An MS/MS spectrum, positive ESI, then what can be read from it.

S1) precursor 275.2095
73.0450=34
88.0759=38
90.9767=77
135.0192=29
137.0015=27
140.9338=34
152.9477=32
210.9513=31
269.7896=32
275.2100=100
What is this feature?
Ion formula probably C15H28N2NaO+. Another ion of the same compound would help confirm this. tR 298 s.

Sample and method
Organism: Homo sapiens
MS platform: Q Exactive
Study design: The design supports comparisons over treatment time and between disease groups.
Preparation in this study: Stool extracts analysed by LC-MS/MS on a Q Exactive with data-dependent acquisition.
Sample metadata: time: week 6; material: feces; clinical group: ulcerative colitis
Data set: Untargeted Metabolomics Samples UCSD
